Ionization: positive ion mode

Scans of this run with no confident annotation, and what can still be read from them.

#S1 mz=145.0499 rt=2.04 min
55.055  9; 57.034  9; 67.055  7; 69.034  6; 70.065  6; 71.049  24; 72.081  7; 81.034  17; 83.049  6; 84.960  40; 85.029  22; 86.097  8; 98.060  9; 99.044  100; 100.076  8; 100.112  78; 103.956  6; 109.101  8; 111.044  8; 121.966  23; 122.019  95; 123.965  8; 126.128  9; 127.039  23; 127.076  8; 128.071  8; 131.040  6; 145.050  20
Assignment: The ion is C6H9O4+. Much of the strong signal is not assigned to this ion.

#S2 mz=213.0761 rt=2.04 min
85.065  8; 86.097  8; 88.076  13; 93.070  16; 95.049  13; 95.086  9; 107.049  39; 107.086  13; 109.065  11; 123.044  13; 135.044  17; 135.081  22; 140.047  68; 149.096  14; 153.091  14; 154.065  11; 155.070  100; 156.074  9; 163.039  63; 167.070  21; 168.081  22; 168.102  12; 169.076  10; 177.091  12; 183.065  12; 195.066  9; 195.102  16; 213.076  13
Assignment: Tentatively Danielone, COc1cc(C(=O)CO)cc(OC)c1O (C10H12O5, [M+H]+). Confidence 0.52.
Peak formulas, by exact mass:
- 85.065: C5H9O+ (loss of C5H4O4)
- 93.070: C7H9+ (loss of C3H4O5)
- 95.049: C6H7O+ (loss of C4H6O4)
- 95.086: C7H11+ (loss of C3H2O5)
- 107.049: C7H7O+ (loss of C3H6O4)
- 107.086: C8H11+ (loss of C2H2O5)
- 109.065: C7H9O+ (loss of C3H4O4)
- 123.044: C7H7O2+ (loss of C3H6O3)
- 135.044: C8H7O2+ (loss of C2H6O3)
- 135.081: C9H11O+ (loss of CH2O4)
- 140.047: C7H8O3+•
- 155.070: C8H11O3+ (loss of C2H2O2)
- 163.039: C9H7O3+ (loss of CH6O2)
- 167.070: C9H11O3+ (loss of CH2O2)
- 183.065: C9H11O4+ (loss of CH2O)
- 195.066: C10H11O4+ (loss of H2O)
- 213.076: precursor
Structure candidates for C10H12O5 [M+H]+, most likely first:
- Danielone, COc1cc(C(=O)CO)cc(OC)c1O, p=52%
- something else, p=48%

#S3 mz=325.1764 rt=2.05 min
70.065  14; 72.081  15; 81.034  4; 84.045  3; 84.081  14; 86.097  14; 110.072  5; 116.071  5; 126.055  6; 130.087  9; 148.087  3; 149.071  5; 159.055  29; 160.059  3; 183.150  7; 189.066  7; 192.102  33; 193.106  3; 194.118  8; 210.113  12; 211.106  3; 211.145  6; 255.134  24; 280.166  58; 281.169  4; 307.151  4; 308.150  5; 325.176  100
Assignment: Ion formula probably C16H25N2O5+. This scan alone may not settle the call. Confidence 0.78.
Peak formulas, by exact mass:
- 70.065: C4H8N+
- 72.081: C4H10N+
- 81.034: C5H5O+
- 84.045: C4H6NO+
- 84.081: C5H10N+
- 86.097: C5H12N+
- 116.071: C5H10NO2+
- 126.055: C6H8NO2+ (loss of C10H17NO3)
- 130.087: C6H12NO2+ (loss of C10H13NO3)
- 149.071: C8H9N2O+ (loss of C8H16O4)
- 159.055: C9H7N2O+ (loss of C7H18O4)
- 183.150: C10H19N2O+ (loss of C6H6O4)
- 192.102: C11H14NO2+ (loss of C5H11NO3)
- 194.118: C11H16NO2+ (loss of C5H9NO3)
- 210.113: C11H16NO3+ (loss of C5H9NO2)
- 211.145: C11H19N2O2+ (loss of C5H6O3)
- 255.134: C12H19N2O4+ (loss of C4H6O)
- 308.150: C16H22NO5+ (loss of NH3)
- 325.176: precursor

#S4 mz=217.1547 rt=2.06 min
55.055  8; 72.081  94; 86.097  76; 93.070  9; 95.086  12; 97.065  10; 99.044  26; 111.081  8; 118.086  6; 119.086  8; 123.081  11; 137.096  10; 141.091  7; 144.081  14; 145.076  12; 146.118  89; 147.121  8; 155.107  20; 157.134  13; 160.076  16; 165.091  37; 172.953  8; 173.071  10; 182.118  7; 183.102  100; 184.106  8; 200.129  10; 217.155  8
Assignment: Ion C10H21N2O3+, likely [M+H]+ of C10H20N2O3; structure open. Class: Carboxylic acids and derivatives. Confidence 0.83.
Peak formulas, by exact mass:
- 55.055: C4H7+ (loss of C6H14N2O3)
- 72.081: C4H10N+ (loss of C6H11NO3)
- 86.097: C5H12N+ (loss of C5H9NO3)
- 93.070: C7H9+ (loss of C3H12N2O3)
- 95.086: C7H11+ (loss of C3H10N2O3)
- 97.065: C6H9O+ (loss of C4H12N2O2)
- 99.044: C5H7O2+ (loss of C5H14N2O)
- 111.081: C7H11O+ (loss of C3H10N2O2)
- 118.086: C5H12NO2+ (loss of C5H9NO)
- 119.086: C9H11+ (loss of CH10N2O3)
- 123.081: C8H11O+ (loss of C2H10N2O2)
- 137.096: C9H13O+ (loss of CH8N2O2)
- 141.091: C8H13O2+ (loss of C2H8N2O)
- 146.118: C7H16NO2+ (loss of C3H5NO)
- 155.107: C9H15O2+ (loss of CH6N2O)
- 157.134: C8H17N2O+ (loss of C2H4O2)
- 182.118: C10H16NO2+ (loss of H2O + NH3)
- 200.129: C10H18NO3+ (loss of NH3)
- 217.155: precursor

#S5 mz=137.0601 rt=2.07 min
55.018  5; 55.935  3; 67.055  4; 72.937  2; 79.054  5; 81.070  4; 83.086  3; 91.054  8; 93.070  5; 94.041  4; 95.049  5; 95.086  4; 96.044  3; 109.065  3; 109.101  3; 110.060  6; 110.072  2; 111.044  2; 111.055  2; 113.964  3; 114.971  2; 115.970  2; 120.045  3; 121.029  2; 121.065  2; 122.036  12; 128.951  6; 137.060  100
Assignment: The ion is C8H9O2+.

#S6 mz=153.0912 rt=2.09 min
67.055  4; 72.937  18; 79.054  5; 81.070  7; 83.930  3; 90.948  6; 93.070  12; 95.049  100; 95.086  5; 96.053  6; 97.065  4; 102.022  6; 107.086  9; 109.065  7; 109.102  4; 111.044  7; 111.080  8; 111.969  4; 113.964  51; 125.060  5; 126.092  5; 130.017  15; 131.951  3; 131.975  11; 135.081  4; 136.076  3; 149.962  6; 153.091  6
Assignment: Ion C9H13O2+, likely [M+H]+ of C9H12O2; structure open. Confidence 0.90.
Peak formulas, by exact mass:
- 67.055: C5H7+ (loss of C4H6O2)
- 79.054: C6H7+ (loss of C3H6O2)
- 81.070: C6H9+ (loss of C3H4O2)
- 93.070: C7H9+ (loss of C2H4O2)
- 95.049: C6H7O+ (loss of C3H6O)
- 95.086: C7H11+ (loss of C2H2O2)
- 107.086: C8H11+ (loss of CH2O2)
- 109.065: C7H9O+ (loss of C2H4O)
- 109.102: C8H13+ (loss of CO2)
- 111.044: C6H7O2+ (loss of C3H6)
- 111.080: C7H11O+ (loss of C2H2O)
- 125.060: C7H9O2+ (loss of C2H4)
- 153.091: precursor

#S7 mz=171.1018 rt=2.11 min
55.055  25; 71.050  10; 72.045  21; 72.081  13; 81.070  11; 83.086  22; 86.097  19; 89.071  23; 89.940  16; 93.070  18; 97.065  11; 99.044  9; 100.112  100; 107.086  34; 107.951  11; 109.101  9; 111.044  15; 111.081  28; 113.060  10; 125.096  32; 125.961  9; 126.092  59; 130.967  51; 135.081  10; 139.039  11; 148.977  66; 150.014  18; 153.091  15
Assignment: Neutral losses: H2O to 153.091, CH2O2 to 125.096, C2H4O2 to 111.081, CH2O2 + H2O to 107.086. Small ions: 153.091 C9H13O2+, 126.092 C7H12NO+, 125.096 C8H13O+, 113.060 C6H9O2+, 111.081 C7H11O+, 111.044 C6H7O2+, 109.101 C8H13+, 107.086 C8H11+, 99.044 C5H7O2+, 97.065 C6H9O+, 93.070 C7H9+, 83.086 C6H11+, 81.070 C6H9+, 71.050 C4H7O+, 55.055 C4H7+.

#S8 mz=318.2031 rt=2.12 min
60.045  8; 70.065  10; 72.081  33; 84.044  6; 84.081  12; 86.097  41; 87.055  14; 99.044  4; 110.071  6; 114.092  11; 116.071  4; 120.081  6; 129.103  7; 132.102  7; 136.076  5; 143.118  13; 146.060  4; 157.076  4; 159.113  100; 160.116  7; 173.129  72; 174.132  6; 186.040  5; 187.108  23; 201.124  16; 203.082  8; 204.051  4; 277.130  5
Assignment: Tentatively Ser-Val-Leu, CC(C)CC(NC(=O)C(NC(=O)C(N)CO)C(C)C)C(=O)O or a related isomer (C14H27N3O5, [M+H]+). Class: Carboxylic acids and derivatives. Confidence 0.51.
Peak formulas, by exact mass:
- 60.045: C2H6NO+
- 70.065: C4H8N+
- 72.081: C4H10N+
- 84.044: C4H6NO+
- 84.081: C5H10N+
- 86.097: C5H12N+
- 87.055: C3H7N2O+
- 110.071: C5H8N3+
- 114.092: C6H12NO+
- 116.071: C5H10NO2+
- 120.081: C8H10N+ (loss of C6H18N2O5)
- 129.103: C6H13N2O+ (loss of C8H15NO4)
- 132.102: C6H14NO2+ (loss of C8H14N2O3)
- 136.076: C8H10NO+ (loss of C6H18N2O4)
- 143.118: C7H15N2O+ (loss of C7H13NO4)
- 146.060: C9H8NO+ (loss of C5H20N2O4)
- 157.076: C10H9N2+ (loss of C4H19NO5)
- 159.113: C7H15N2O2+ (loss of C7H13NO3)
- 173.129: C8H17N2O2+ (loss of C6H11NO3)
- 187.108: C8H15N2O3+ (loss of C6H13NO2)
- 201.124: C9H17N2O3+ (loss of C5H11NO2)
Structure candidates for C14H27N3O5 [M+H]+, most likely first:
- Ser-Val-Ile, CCC(C)C(NC(=O)C(NC(=O)C(N)CO)C(C)C)C(=O)O, p=20%
- Ser-Val-Leu, CC(C)CC(NC(=O)C(NC(=O)C(N)CO)C(C)C)C(=O)O, p=15%
- Ser-Leu-Val, CC(C)CC(NC(=O)C(N)CO)C(=O)NC(C(=O)O)C(C)C, p=7%
- something else, p=58%

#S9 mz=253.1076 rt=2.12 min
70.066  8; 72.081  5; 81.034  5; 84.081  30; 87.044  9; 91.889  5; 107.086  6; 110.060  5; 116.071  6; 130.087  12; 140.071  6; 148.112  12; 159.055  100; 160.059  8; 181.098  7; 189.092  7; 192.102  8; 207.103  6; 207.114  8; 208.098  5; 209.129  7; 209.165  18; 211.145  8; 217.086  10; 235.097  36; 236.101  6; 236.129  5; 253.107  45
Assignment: Neutral losses: H2O to 235.097, 2 H2O to 217.086. Small ions: 148.112 C10H14N+, 130.087 C6H12NO2+, 116.071 C5H10NO2+, 110.060 C6H8NO+, 107.086 C8H11+, 87.044 C4H7O2+, 84.081 C5H10N+, 70.066 C4H8N+. Commonly read as 84.081 (lysine or pipecolate immonium), though other structures fit.

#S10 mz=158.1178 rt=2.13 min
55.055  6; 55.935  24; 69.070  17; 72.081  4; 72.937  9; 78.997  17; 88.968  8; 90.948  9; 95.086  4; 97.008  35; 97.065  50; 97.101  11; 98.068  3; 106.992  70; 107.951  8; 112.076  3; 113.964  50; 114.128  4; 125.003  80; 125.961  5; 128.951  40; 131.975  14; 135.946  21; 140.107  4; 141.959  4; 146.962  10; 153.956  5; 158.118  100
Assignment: The ion is C8H16NO2+. Much of the strong signal is not assigned to this ion.

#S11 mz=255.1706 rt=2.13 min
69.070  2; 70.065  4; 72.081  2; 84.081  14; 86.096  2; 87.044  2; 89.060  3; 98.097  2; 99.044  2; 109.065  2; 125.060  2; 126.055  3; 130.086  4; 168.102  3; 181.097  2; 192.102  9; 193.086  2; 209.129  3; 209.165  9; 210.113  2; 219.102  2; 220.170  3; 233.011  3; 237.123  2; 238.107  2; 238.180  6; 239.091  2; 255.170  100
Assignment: Ion formula probably C13H23N2O3+. Confidence 0.59.
Peak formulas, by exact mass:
- 69.070: C5H9+ (loss of C8H14N2O3)
- 70.065: C4H8N+ (loss of C9H15NO3)
- 72.081: C4H10N+ (loss of C9H13NO3)
- 84.081: C5H10N+ (loss of C8H13NO3)
- 86.096: C5H12N+ (loss of C8H11NO3)
- 87.044: C4H7O2+ (loss of C9H16N2O)
- 98.097: C6H12N+ (loss of C7H11NO3)
- 99.044: C5H7O2+ (loss of C8H16N2O)
- 109.065: C7H9O+ (loss of C6H14N2O2)
- 125.060: C7H9O2+ (loss of C6H14N2O)
- 126.055: C6H8NO2+ (loss of C7H15NO)
- 130.086: C6H12NO2+ (loss of C7H11NO)
- 168.102: C9H14NO2+ (loss of C4H9NO)
- 181.097: C9H13N2O2+ (loss of C4H10O)
- 192.102: C11H14NO2+ (loss of C2H9NO)
- 209.129: C11H17N2O2+ (loss of C2H6O)
- 209.165: C12H21N2O+ (loss of CH2O2)
- 210.113: C11H16NO3+ (loss of C2H7N)
- 255.170: precursor

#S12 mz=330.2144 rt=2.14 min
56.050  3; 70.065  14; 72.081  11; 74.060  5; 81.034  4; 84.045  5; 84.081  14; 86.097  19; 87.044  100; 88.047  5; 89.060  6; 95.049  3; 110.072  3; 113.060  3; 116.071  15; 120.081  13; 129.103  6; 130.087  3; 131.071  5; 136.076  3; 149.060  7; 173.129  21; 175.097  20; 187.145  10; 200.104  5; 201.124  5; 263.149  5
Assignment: Small ions: 173.129 C8H17N2O2+, 129.103 C6H13N2O+, 120.081 C8H10N+, 116.071 C5H10NO2+, 89.060 C4H9O2+, 87.044 C4H7O2+, 86.097 C5H12N+, 84.081 C5H10N+, 72.081 C4H10N+, 70.065 C4H8N+. Commonly read as 86.097 (leucine or isoleucine immonium), though other structures fit.

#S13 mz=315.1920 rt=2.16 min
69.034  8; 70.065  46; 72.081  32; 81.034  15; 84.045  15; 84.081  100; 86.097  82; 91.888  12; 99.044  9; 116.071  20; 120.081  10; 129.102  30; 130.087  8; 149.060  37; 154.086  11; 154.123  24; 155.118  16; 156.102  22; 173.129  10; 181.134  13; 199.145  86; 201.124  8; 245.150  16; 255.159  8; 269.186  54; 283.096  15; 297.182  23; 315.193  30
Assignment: Ion formula probably C15H27N2O5+. Confidence 0.55.
Peak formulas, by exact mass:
- 69.034: C4H5O+
- 70.065: C4H8N+
- 72.081: C4H10N+
- 81.034: C5H5O+
- 84.045: C4H6NO+
- 84.081: C5H10N+
- 86.097: C5H12N+
- 99.044: C5H7O2+
- 116.071: C5H10NO2+ (loss of C10H17NO3)
- 120.081: C8H10N+ (loss of C7H17NO5)
- 129.102: C6H13N2O+ (loss of C9H14O4)
- 130.087: C6H12NO2+ (loss of C9H15NO3)
- 149.060: C9H9O2+ (loss of C6H18N2O3)
- 154.086: C8H12NO2+ (loss of C7H15NO3)
- 154.123: C9H16NO+ (loss of C6H11NO4)
- 155.118: C8H15N2O+ (loss of C7H12O4)
- 156.102: C8H14NO2+ (loss of C7H13NO3)
- 173.129: C8H17N2O2+ (loss of C7H10O3)
- 181.134: C10H17N2O+ (loss of C5H10O4)
- 199.145: C10H19N2O2+ (loss of C5H8O3)
- 201.124: C9H17N2O3+ (loss of C6H10O2)
- 245.150: C11H21N2O4+ (loss of C4H6O)
- 255.159: C14H23O4+ (loss of CH4N2O)
- 269.186: C14H25N2O3+ (loss of CH2O2)
- 297.182: C15H25N2O4+ (loss of H2O)
- 315.193: precursor

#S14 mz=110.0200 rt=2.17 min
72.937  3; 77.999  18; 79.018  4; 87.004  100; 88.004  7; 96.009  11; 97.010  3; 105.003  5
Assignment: Probably not a sample metabolite as such: magnesium adduct ion, MgC2H4N3O+. This scan alone may not settle the call. Confidence 0.89.

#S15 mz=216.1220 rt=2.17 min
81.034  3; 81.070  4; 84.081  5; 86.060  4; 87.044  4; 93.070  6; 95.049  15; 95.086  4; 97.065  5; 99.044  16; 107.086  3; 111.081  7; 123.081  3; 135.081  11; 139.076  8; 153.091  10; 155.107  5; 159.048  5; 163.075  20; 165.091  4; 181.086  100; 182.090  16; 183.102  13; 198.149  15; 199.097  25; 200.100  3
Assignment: Neutral losses: H2O + NH3 to 181.086. Small ions: 153.091 C9H13O2+, 139.076 C8H11O2+, 111.081 C7H11O+, 99.044 C5H7O2+, 95.049 C6H7O+, 93.070 C7H9+.

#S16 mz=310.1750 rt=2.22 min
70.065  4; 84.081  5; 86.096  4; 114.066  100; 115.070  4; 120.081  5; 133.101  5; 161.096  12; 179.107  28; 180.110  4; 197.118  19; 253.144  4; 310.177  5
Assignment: Ion formula probably C13H25N3NaO4+. This scan alone may not settle the call. Confidence 0.54.
Peak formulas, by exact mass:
- 84.081: C5H10N+
- 86.096: C5H12N+
- 114.066: C4H8N3O+ (loss of C9H17NaO3)
- 120.081: C8H10N+ (loss of C5H15N2NaO4)
- 133.101: C10H13+ (loss of C3H12N3NaO4)
- 161.096: C11H13O+ (loss of C2H12N3NaO3)
- 179.107: C11H15O2+ (loss of C2H10N3NaO2)
- 197.118: C11H17O3+ (loss of C2H8N3NaO)
- 310.177: precursor

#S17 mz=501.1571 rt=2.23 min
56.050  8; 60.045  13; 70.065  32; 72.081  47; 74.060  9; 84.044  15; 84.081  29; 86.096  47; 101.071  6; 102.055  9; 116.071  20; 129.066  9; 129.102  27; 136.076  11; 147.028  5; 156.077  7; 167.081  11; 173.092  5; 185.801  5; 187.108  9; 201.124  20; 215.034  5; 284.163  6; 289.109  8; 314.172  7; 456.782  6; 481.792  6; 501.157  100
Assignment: Small ions: 173.092 C7H13N2O3+, 167.081 C8H11N2O2+, 156.077 C6H10N3O2+, 136.076 C8H10NO+, 129.102 C6H13N2O+, 129.066 C5H9N2O2+, 116.071 C5H10NO2+, 102.055 C4H8NO2+, 101.071 C4H9N2O+, 86.096 C5H12N+, 84.081 C5H10N+, 84.044 C4H6NO+, 74.060 C3H8NO+, 72.081 C4H10N+, 70.065 C4H8N+, 60.045 C2H6NO+, 56.050 C3H6N+. Commonly read as 136.076 (tyrosine immonium), 86.096 (leucine or isoleucine immonium), 84.081 (lysine or pipecolate immonium), though other structures fit.

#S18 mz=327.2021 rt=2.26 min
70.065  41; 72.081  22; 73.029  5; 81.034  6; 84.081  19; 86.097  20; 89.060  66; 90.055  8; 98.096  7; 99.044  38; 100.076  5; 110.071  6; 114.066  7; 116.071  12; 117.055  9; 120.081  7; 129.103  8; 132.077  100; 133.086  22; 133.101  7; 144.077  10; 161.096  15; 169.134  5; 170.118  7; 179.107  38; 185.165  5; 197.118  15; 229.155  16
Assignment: Small ions: 170.118 C9H16NO2+, 169.134 C9H17N2O+, 144.077 C5H10N3O2+, 133.086 C6H13O3+, 129.103 C6H13N2O+, 120.081 C8H10N+, 117.055 C5H9O3+, 116.071 C5H10NO2+, 114.066 C4H8N3O+, 110.071 C5H8N3+, 99.044 C5H7O2+, 98.096 C6H12N+, 90.055 C3H8NO2+, 89.060 C4H9O2+, 86.097 C5H12N+, 84.081 C5H10N+, 81.034 C5H5O+, 73.029 C3H5O2+, 72.081 C4H10N+, 70.065 C4H8N+. Commonly read as 133.086 (polyethylene glycol unit), 89.060 (polyethylene glycol unit), 86.097 (leucine or isoleucine immonium), though other structures fit.

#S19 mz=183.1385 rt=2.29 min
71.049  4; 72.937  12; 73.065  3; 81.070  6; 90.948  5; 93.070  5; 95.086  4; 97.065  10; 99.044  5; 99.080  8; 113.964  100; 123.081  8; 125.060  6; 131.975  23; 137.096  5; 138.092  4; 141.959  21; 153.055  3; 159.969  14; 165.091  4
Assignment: The ion is C11H19O2+. This scan alone may not settle the call. Much of the strong signal is not assigned to this ion.
